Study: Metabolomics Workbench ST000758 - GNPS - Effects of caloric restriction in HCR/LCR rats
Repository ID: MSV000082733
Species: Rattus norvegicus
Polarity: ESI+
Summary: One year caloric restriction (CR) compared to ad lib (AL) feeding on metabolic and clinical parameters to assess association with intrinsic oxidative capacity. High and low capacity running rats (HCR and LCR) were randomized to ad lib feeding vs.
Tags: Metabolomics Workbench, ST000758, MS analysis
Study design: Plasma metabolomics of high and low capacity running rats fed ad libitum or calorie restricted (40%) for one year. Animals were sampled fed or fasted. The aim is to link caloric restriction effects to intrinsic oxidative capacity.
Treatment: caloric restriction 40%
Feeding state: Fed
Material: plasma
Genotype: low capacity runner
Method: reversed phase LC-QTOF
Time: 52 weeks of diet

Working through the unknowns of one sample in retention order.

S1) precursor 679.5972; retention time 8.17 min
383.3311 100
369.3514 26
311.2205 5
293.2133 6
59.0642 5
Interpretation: Ion formula C41H79N2O5+; adduct and structure open. Another ion of the same compound would help confirm this.

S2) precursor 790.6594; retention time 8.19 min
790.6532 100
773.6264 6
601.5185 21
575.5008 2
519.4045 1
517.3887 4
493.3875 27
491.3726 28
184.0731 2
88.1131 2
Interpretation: Tentative composition C48H88NO7+.
Assigned peaks: m/z 790.6532 precursor; m/z 773.6264 C48H85O7+ (loss of NH3); m/z 601.5185 C39H69O4+; m/z 519.4045 C32H55O5+; m/z 517.3887 C32H53O5+; m/z 493.3875 C30H53O5+; m/z 491.3726 C30H51O5+

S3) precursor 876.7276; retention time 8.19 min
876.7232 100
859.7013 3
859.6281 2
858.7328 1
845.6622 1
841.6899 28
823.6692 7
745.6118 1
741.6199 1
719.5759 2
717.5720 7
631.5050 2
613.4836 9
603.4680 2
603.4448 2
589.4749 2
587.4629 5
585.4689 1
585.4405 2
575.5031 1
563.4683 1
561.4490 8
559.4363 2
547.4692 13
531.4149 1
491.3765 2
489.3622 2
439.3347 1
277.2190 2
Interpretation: Mass differences fit NH3 to 859.7013, H2O + NH3 to 841.6899.

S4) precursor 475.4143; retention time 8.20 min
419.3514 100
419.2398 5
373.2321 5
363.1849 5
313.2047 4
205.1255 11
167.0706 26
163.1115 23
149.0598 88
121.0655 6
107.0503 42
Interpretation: [M+H]+ of C31H54O3; a weak lead is octadecyl 3-(3-tert-butyl-4-hydroxyphenyl)propanoate, CCCCCCCCCCCCCCCCCCOC(=O)CCc1ccc(O)c(C(C)(C)C)c1 or something close to it. Likely class: Fatty Acyls.
Assigned peaks: m/z 419.3514 C27H47O3+ (loss of C4H8); m/z 167.0706 C9H11O3+; m/z 163.1115 C11H15O+; m/z 149.0598 C9H9O2+; m/z 121.0655 C8H9O+; m/z 107.0503 C7H7O+
Candidates for C31H54O3 [M+H]+, with the chance of each: octadecyl 3-(3-tert-butyl-4-hydroxyphenyl)propanoate, CCCCCCCCCCCCCCCCCCOC(=O)CCc1ccc(O)c(C(C)(C)C)c1: 0.58; tetradecyl 3-(3,5-ditert-butyl-4-hydroxyphenyl)propanoate, CCCCCCCCCCCCCCOC(=O)CCc1cc(C(C)(C)C)c(O)c(C(C)(C)C)c1: 0.06; octadecan-2-yl 3-(3-tert-butyl-4-hydroxyphenyl)propanoate, CCCCCCCCCCCCCCCCC(C)OC(=O)CCc1ccc(O)c(C(C)(C)C)c1: 0.04; octadecyl 3-(2-tert-butyl-4-hydroxyphenyl)propanoate, CCCCCCCCCCCCCCCCCCOC(=O)CCc1ccc(O)cc1C(C)(C)C: 0.04; not listed: 0.28

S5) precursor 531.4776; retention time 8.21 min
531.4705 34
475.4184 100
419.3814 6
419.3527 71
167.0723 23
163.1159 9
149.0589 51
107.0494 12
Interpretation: [M+H]+ of C35H62O3; probably Irganox 1076, CCCCCCCCCCCCCCCCCCOC(=O)CCc1cc(C(C)(C)C)c(O)c(C(C)(C)C)c1 or a near isomer. Likely class: Fatty Acyls.
Assigned peaks: m/z 475.4184 C31H55O3+ (loss of C4H8); m/z 419.3527 C27H47O3+; m/z 107.0494 C7H7O+
Candidates for C35H62O3 [M+H]+, with the chance of each: Irganox 1076, CCCCCCCCCCCCCCCCCCOC(=O)CCc1cc(C(C)(C)C)c(O)c(C(C)(C)C)c1: 0.77; not listed: 0.23

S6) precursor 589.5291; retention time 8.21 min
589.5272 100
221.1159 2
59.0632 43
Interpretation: Ion formula C37H69N2O3+; adduct and structure open. Another ion of the same compound would help confirm this.

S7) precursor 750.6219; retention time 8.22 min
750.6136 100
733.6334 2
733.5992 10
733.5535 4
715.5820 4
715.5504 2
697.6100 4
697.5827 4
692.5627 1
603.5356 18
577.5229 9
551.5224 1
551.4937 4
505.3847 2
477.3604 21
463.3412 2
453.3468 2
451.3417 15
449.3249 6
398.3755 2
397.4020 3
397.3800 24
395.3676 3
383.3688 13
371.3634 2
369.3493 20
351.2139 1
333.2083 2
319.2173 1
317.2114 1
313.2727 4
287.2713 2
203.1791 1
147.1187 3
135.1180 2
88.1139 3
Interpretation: Mass differences fit NH3 to 733.5992. By mass alone: 135.1180 C10H15+.

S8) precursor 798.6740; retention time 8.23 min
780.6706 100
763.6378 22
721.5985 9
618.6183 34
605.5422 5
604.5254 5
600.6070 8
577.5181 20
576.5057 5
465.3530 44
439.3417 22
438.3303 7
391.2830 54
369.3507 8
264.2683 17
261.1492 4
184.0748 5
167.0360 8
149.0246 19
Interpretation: Tentative composition C47H93NO6P+. Another ion of the same compound would help confirm this.

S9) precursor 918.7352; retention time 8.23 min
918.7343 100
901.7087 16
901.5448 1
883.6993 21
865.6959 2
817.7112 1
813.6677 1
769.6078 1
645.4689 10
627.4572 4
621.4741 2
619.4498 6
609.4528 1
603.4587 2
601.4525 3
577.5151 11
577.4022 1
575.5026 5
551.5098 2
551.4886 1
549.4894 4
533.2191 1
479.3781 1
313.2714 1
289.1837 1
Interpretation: Mass differences fit NH3 to 901.7087, H2O + NH3 to 883.6993.

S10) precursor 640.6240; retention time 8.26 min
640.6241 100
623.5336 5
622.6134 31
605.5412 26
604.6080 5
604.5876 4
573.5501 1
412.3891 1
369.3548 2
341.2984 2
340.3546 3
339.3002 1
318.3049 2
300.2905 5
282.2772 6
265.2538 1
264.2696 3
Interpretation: Ion formula C40H82NO4+; adduct and structure open. A better scan would help confirm this.

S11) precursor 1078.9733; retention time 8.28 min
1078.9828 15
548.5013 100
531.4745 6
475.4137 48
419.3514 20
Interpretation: Tentative composition C70H128NO6+. Another ion of the same compound would help confirm this.

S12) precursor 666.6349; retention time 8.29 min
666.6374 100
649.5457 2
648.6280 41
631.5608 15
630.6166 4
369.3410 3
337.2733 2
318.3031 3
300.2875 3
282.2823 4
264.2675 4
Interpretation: Mass differences fit H2O to 648.6280, 2 H2O to 630.6166.

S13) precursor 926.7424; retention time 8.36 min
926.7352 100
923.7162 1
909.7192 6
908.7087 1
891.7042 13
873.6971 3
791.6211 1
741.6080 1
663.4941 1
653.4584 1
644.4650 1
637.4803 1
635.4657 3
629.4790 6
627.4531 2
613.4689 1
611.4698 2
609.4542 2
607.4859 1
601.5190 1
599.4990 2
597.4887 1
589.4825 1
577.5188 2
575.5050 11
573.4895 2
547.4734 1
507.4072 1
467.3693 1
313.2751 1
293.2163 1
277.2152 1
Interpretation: Mass differences fit NH3 to 909.7192, H2O + NH3 to 891.7042.

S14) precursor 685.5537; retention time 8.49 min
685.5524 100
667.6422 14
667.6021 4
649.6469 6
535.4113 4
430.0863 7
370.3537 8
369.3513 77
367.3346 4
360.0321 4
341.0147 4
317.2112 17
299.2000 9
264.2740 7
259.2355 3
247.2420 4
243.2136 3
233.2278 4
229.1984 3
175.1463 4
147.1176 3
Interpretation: [M+Na]+ of C45H74O3; a weak lead is CCCc1oc(CCCCCCCCC(=O)OC2CCC3(C)C(=CCC4C3CCC3(C)C(C(C)CCCC(C)C)CCC43)C2)c(C)c1C or something close to it. Likely class: Steroids and steroid derivatives. Another ion of the same compound would help confirm this.
Assigned peaks: m/z 685.5524 precursor; m/z 535.4113 C34H56NaO3+; m/z 247.2420 C18H31+; m/z 233.2278 C17H29+; m/z 147.1176 C11H15+

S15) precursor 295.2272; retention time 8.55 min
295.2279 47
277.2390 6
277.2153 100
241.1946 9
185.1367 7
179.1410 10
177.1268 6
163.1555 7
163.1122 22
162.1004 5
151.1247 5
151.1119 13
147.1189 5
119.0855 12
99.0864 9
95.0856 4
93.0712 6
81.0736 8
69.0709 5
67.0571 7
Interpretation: Ion formula C18H31O3+; adduct and structure open.
Assigned peaks: m/z 295.2279 precursor; m/z 277.2153 C18H29O2+ (loss of H2O); m/z 241.1946 C18H25+ (loss of 3 H2O); m/z 177.1268 C12H17O+; m/z 163.1122 C11H15O+; m/z 151.1119 C10H15O+; m/z 119.0855 C9H11+; m/z 95.0856 C7H11+; m/z 69.0709 C5H9+

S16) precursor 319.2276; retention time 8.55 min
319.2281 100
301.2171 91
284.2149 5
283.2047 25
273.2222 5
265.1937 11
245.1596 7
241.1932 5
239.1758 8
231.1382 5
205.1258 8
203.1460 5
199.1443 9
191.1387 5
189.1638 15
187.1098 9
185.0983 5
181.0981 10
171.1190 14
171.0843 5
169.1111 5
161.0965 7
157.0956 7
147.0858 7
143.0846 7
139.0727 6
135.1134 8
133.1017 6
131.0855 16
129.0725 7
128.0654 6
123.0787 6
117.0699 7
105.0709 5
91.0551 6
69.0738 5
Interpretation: Ion formula C20H31O3+; adduct and structure open. A better scan would help confirm this.
Assigned peaks: m/z 319.2281 precursor; m/z 301.2171 C20H29O2+ (loss of H2O); m/z 283.2047 C20H27O+ (loss of 2 H2O); m/z 273.2222 C19H29O+ (loss of CH2O2); m/z 231.1382 C15H19O2+ (loss of C5H12O); m/z 189.1638 C14H21+; m/z 161.0965 C11H13O+; m/z 133.1017 C10H13+; m/z 131.0855 C10H11+; m/z 117.0699 C9H9+; m/z 105.0709 C8H9+; m/z 91.0551 C7H7+
